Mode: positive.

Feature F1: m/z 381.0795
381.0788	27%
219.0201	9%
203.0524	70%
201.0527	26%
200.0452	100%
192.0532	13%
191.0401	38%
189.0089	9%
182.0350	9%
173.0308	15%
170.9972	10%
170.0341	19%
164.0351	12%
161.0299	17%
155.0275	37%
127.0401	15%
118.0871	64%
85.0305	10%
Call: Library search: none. No confident formula. Low-mass fragments fit 127.0401 C6H7O3+, 118.0871 C5H12NO2+. Observed at 0.3 min.

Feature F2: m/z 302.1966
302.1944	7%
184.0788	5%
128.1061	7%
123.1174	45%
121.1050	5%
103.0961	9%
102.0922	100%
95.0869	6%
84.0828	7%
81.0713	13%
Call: Best ion formula, uncertain: C15H28NO5+. A better scan would help confirm this. (p = 0.74). Observed at 0.9 min.
Peaks:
- 81.0713 C6H9+
- 95.0869 C7H11+
- 102.0922 C5H12NO+
- 123.1174 C9H15+ (C6H13NO5 lost)

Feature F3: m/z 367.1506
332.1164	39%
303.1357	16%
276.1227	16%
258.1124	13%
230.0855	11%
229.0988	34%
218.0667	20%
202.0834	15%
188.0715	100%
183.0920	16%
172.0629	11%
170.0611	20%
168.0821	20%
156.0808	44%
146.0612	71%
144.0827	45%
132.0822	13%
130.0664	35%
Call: Likely 1-beta-D-Glucopyranosyl-L-tryptophan, NC(Cc1cn(C2OC(CO)C(O)C(O)C2O)c2ccccc12)C(=O)O (C17H22N2O7, [M+H]+). Class: Nucleoside and nucleotide analogues. (p = 0.71). Observed at 1.1 min.
Possible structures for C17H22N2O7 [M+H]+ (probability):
- 0.71 1-beta-D-Glucopyranosyl-L-tryptophan, NC(Cc1cn(C2OC(CO)C(O)C(O)C2O)c2ccccc12)C(=O)O
- 0.09 Tryptophan 2-C-mannoside, NC(Cc1c(C2OC(CO)C(O)C(O)C2O)[nH]c2ccccc12)C(=O)O
- 0.20 other
Peaks:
- 130.0664 C9H8N+ indolylmethyl (quinolinium)
- 132.0822 C9H10N+
- 146.0612 C9H8NO+
- 156.0808 C11H10N+
- 168.0821 C12H10N+ (C5H13NO7 lost)
- 170.0611 C11H8NO+ (C6H15NO6 lost)
- 183.0920 C12H11N2+ (C5H12O7 lost)
- 188.0715 C11H10NO2+ (C6H13NO5 lost)
- 218.0667 C8H12NO6+ (C9H11NO lost)
- 229.0988 C13H13N2O2+ (C4H10O5 lost)
- 230.0855 C16H10N2+•
- 258.1124 C12H18O6+•
- 303.1357 C16H19N2O4+ (CH2O2 + H2O lost)
- 332.1164 C17H18NO6+ (H2O + NH3 lost)

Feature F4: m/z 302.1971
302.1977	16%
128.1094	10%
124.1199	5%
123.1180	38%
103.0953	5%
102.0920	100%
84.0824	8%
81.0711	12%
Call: Tentatively CC1(C)CC(OC(=O)CCC(=O)O)CC(C)(C)N1CCO (C15H27NO5, [M+H]+). (p = 0.65). Observed at 1.1 min.
Possible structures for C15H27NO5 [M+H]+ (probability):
- 0.65 CC1(C)CC(OC(=O)CCC(=O)O)CC(C)(C)N1CCO
- 0.05 CC1(C)CC(O)CC(C)(C)N1CCOC(=O)CCC(=O)O
- 0.04 CCON1C(C)(C)CC(OC(=O)CCC(=O)O)CC1(C)C
- 0.03 CC(O)N1C(C)(C)CC(OC(=O)CCC(=O)O)CC1(C)C
- 0.23 other
Peaks:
- 81.0711 C6H9+
- 102.0920 C5H12NO+
- 123.1180 C9H15+ (C6H13NO5 lost)
- 302.1977 C15H28NO5+ precursor

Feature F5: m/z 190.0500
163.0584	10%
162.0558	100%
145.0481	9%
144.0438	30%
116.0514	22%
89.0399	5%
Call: Likely Kynurenic acid, O=C(O)c1cc(=O)c2ccccc2[nH]1 (C10H7NO3, [M+H]+). Class: Quinolines and derivatives. A better scan would help confirm this. (p = 0.83). Observed at 1.6 min.
Possible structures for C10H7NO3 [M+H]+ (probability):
- 0.83 Kynurenic acid, O=C(O)c1cc(=O)c2ccccc2[nH]1
- 0.17 other
Peaks:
- 89.0399 C7H5+ (C3H3NO3 lost)
- 162.0558 C9H8NO2+ (CO lost)

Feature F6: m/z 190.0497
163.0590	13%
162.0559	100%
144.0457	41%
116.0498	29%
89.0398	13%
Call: [M+H]+ of C10H7NO3; a weak lead is Kynurenic acid, O=C(O)c1cc(=O)c2ccccc2[nH]1 or something close to it. (p = 0.53). Observed at 1.6 min.
Possible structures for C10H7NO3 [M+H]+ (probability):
- 0.46 Kynurenic acid, O=C(O)c1cc(=O)c2ccccc2[nH]1
- 0.05 8-hydroxy-2-quinolinecarboxylic acid, O=C(O)c1ccc2cccc(O)c2n1
- 0.49 other
Peaks:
- 89.0398 C7H5+ (C3H3NO3 lost)
- 116.0498 C8H6N+ (C2H2O3 lost)
- 144.0457 C9H6NO+ (CH2O2 lost)
- 162.0559 C9H8NO2+ (CO lost)

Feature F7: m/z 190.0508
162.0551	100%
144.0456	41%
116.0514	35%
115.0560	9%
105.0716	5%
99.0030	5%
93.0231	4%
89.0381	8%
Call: Tentatively Kynurenic acid, O=C(O)c1cc(=O)c2ccccc2[nH]1 (C10H7NO3, [M+H]+). A better scan would help confirm this. (p = 0.70). Observed at 1.8 min.
Possible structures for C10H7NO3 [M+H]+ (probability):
- 0.70 Kynurenic acid, O=C(O)c1cc(=O)c2ccccc2[nH]1
- 0.30 other
Peaks:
- 144.0456 C9H6NO+ (CH2O2 lost)
- 162.0551 C9H8NO2+ (CO lost)

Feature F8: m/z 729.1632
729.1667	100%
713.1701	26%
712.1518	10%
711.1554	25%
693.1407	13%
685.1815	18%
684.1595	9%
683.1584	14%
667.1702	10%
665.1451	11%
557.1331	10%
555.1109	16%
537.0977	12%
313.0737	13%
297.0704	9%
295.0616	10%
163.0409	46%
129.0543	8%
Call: Ion C32H34NaO18+, likely [M+Na]+ of C32H34O18; structure open. Another ion of the same compound would help confirm this. (p = 0.79). Observed at 2.4 min.
Peaks:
- 163.0409 C9H7O3+
- 295.0616 C17H11O5+
- 313.0737 C17H13O6+
- 667.1702 C31H32NaO15+ (CH2O3 lost)
- 685.1815 C31H34NaO16+ (CO2 lost)
- 711.1554 C32H32NaO17+ (H2O lost)
- 729.1667 C32H34NaO18+ precursor

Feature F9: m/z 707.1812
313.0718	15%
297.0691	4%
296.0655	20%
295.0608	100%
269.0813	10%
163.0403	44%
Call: Best ion formula, uncertain: C32H35O18+. Class: Aryltetralin lignans. (p = 0.85). Observed at 2.4 min.
Peaks:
- 163.0403 C9H7O3+
- 269.0813 C16H13O4+
- 295.0608 C17H11O5+
- 313.0718 C17H13O6+

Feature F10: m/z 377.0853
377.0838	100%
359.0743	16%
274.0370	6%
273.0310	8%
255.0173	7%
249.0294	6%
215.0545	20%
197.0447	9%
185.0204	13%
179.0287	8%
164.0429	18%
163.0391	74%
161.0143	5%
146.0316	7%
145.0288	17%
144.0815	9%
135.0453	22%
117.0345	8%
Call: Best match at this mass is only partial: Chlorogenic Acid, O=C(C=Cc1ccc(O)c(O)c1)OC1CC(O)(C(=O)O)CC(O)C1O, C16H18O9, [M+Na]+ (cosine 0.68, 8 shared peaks). No confident formula. Low-mass fragments fit 144.0815 C10H10N+. Observed at 2.4 min.

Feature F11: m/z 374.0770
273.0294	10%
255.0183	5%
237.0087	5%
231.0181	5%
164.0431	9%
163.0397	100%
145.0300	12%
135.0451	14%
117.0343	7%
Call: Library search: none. No confident formula. Observed at 2.5 min.

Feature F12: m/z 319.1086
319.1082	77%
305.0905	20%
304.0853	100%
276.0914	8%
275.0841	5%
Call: Best ion formula, uncertain: C19H15N2O3+. (p = 0.73). Observed at 3.0 min.
Peaks:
- 275.0841 C17H11N2O2+ (C2H4O lost)
- 304.0853 C18H12N2O3+•
- 319.1082 C19H15N2O3+ precursor

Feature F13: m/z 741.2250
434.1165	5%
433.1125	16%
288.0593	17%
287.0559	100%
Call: [M+H]+ of C33H40O19; a weak lead is CC1OC(Oc2c(-c3ccc(O)cc3)oc3cc(OC4OC(CO)C(O)C(O)C4OC4OC(C)C(O)C(O)C4O)cc(O)c3c2=O)C(O)C(O)C1O or something close to it. Class: Flavonoids. (p = 0.53). Observed at 3.1 min.
Possible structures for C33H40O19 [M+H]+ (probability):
- 0.13 CC1OC(Oc2cc(O)c3c(=O)c(OC4OC(C)C(O)C(O)C4OC4OC(CO)C(O)C(O)C4O)c(-c4ccc(O)cc4)oc3c2)C(O)C(O)C1O
- 0.13 CC1OC(Oc2cc(O)c3c(=O)c(OC4OC(C)C(OC5OC(CO)C(O)C(O)C5O)C(O)C4O)c(-c4ccc(O)cc4)oc3c2)C(O)C(O)C1O
- 0.08 Kaempferol-3-Glucoside-2''-Rhamnoside-7-Rhamnoside, CC1OC(Oc2cc(O)c3c(=O)c(OC4OC(CO)C(O)C(O)C4OC4OC(C)C(O)C(O)C4O)c(-c4ccc(O)cc4)oc3c2)C(O)C(O)C1O
- 0.08 CC1OC(Oc2c(-c3ccc(O)cc3)oc3cc(OC4OC(CO)C(O)C(O)C4OC4OC(C)C(O)C(O)C4O)cc(O)c3c2=O)C(O)C(O)C1O
- 0.58 other
Peaks:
- 287.0559 C15H11O6+

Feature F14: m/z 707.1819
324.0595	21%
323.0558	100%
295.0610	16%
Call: Ion C32H35O18+, likely [M+H]+ of C32H34O18; structure open. (p = 0.80). Observed at 3.1 min.
Possible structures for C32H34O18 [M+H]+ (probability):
- 0.15 O=C(C=Cc1cc(O)c2c(c1)C(C(=O)OC1CC(O)(C(=O)O)CC(O)C1O)C(c1ccc(O)c(O)c1)O2)OC1CC(O)(C(=O)O)CC(O)C1O
- 0.14 O=C(OC1CC(O)(C(=O)O)CC(O)C1O)C1=Cc2cc(O)c(O)cc2C(c2ccc(O)c(O)c2)C1C(=O)OC1CC(O)(C(=O)O)CC(O)C1O
- 0.09 O=C(C=Cc1cc(O)c(O)c(-c2cc(C=CC(=O)OC3CC(O)(C(=O)O)CC(O)C3O)cc(O)c2O)c1)OC1CC(O)(C(=O)O)CC(O)C1O
- 0.07 O=C(C=Cc1ccc(O)c2c1C(C(=O)OC1CC(O)(C(=O)O)CC(O)C1O)C(c1ccc(O)c(O)c1)O2)OC1CC(O)(C(=O)O)CC(O)C1O
- 0.07 O=C(C=Cc1cc(O)c(O)cc1-c1cc(O)c(O)cc1C=CC(=O)OC1CC(O)(C(=O)O)CC(O)C1O)OC1CC(O)(C(=O)O)CC(O)C1O
- 0.48 other
Peaks:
- 295.0610 C17H11O5+
- 323.0558 C18H11O6+

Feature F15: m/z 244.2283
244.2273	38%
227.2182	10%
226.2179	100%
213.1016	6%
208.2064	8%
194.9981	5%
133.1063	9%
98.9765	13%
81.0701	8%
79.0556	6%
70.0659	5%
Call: Ion C14H30NO2+, likely [M+H]+ of C14H29NO2; structure open. (p = 0.78). Observed at 3.1 min.
Possible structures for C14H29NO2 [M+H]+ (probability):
- 0.08 3-dehydrotetradecasphinganine, CCCCCCCCCCCC(=O)C(N)CO
- 0.06 CCCCCCCC(O)CC(=O)NCC(C)C (in silico)
- 0.06 N-[(10R)-10-hydroxydodecyl]acetamide, CCC(O)CCCCCCCCCNC(C)=O
- 0.80 other
Peaks:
- 70.0659 C4H8N+ (C10H22O2 lost)
- 79.0556 C6H7+ (C8H23NO2 lost)
- 81.0701 C6H9+ (C8H21NO2 lost)
- 208.2064 C14H26N+ (2 H2O lost)
- 226.2179 C14H28NO+ (H2O lost)
- 244.2273 C14H30NO2+ precursor

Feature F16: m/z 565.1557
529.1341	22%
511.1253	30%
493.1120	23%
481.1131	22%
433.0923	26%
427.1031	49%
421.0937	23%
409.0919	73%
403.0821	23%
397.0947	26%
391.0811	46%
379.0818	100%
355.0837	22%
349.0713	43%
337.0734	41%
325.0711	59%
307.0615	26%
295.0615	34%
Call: The ion is C26H29O14+. Observed at 3.1 min.

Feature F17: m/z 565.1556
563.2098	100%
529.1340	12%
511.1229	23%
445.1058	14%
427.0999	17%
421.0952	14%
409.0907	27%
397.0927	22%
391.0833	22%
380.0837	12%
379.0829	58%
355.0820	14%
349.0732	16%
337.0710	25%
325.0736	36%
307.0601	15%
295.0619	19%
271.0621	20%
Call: The ion is C26H29O14+. Observed at 3.2 min.

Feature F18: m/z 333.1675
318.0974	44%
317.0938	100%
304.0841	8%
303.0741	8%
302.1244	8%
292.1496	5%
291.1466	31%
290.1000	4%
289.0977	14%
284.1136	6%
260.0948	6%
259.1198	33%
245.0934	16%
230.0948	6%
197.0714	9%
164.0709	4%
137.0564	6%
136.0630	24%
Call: Best ion formula, uncertain: C15H21N6O3+. A better scan would help confirm this. Observed at 3.3 min.

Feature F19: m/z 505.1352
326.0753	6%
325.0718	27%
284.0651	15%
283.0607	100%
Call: Ion C24H25O12+, likely [M+H]+ of C24H24O12; structure open. (p = 0.86). Observed at 3.3 min.
Possible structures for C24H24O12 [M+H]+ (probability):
- 0.13 O=C(O)CCc1cc(Oc2ccc3ccc(=O)oc3c2)c(OC2OC(CO)C(O)C(O)C2O)cc1O
- 0.87 other
Peaks:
- 283.0607 C16H11O5+
- 325.0718 C18H13O6+ (C6H12O6 lost)

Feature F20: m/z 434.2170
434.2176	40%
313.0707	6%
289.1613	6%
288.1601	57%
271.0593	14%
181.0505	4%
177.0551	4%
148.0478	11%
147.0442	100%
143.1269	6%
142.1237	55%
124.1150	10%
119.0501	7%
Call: [M+H]+ of C23H31NO7; a weak lead is CC1OC(Oc2ccc(C=CC(=O)OCC3CCN4CCCC34)cc2)C(O)C(O)C1O or something close to it. Class: Organooxygen compounds. (p = 0.53). Observed at 3.3 min.
Possible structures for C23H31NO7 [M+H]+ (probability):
- 0.53 CC1OC(Oc2ccc(C=CC(=O)OCC3CCN4CCCC34)cc2)C(O)C(O)C1O
- 0.47 other
Peaks:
- 119.0501 C8H7O+
- 142.1237 C8H16NO+
- 147.0442 C9H7O2+
- 177.0551 C10H9O3+
- 181.0505 C9H9O4+
- 288.1601 C17H22NO3+ (C6H10O4 lost)
- 434.2176 C23H32NO7+ precursor

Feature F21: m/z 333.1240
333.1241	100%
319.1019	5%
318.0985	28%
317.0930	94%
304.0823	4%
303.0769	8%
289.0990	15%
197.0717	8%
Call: Ion C20H17N2O3+, likely [M+H]+ of C20H16N2O3; structure open. (p = 0.89). Observed at 3.3 min.
Peaks:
- 197.0717 C12H9N2O+ (C8H8O2 lost)
- 289.0990 C18H13N2O2+ (C2H4O lost)
- 303.0769 C18H11N2O3+ (C2H6 lost)
- 317.0930 C19H13N2O3+ (CH4 lost)
- 333.1241 C20H17N2O3+ precursor

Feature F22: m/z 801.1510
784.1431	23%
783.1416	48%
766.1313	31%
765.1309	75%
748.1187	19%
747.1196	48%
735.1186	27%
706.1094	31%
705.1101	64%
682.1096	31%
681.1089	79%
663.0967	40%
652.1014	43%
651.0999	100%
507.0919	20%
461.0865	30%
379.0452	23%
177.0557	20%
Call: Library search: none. No confident formula. Precursor loses H2O to 783.1416, 2 H2O to 765.1309, 3 H2O to 747.1196. Observed at 3.4 min.

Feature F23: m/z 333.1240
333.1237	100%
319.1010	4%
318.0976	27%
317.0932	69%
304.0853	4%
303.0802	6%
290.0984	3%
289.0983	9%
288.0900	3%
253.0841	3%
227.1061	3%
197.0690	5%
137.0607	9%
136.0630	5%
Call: Ion C20H17N2O3+, likely [M+H]+ of C20H16N2O3; structure open. (p = 0.85). Observed at 3.5 min.
Peaks:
- 137.0607 C8H9O2+ (C12H8N2O lost)
- 289.0983 C18H13N2O2+ (C2H4O lost)
- 317.0932 C19H13N2O3+ (CH4 lost)
- 333.1237 C20H17N2O3+ precursor

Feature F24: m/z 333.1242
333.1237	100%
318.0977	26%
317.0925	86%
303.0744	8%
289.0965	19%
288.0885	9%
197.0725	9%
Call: Ion C20H17N2O3+, likely [M+H]+ of C20H16N2O3; structure open. (p = 0.86). Observed at 3.5 min.
Peaks:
- 197.0725 C12H9N2O+ (C8H8O2 lost)
- 317.0925 C19H13N2O3+ (CH4 lost)
- 333.1237 C20H17N2O3+ precursor

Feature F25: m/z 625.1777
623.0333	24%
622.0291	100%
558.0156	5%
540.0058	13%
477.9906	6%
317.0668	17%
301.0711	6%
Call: The ion is C28H33O16+. Much of the strong signal is not assigned to this ion. Observed at 3.5 min.

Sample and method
Source: Ceratotherium simum simum
Instrument: maXis
Study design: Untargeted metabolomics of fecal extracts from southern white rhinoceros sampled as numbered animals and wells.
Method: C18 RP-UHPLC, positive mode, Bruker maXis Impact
Material: feces
Extract: methanol
Title: SD Zoo - TheWilds - Maxis
Repository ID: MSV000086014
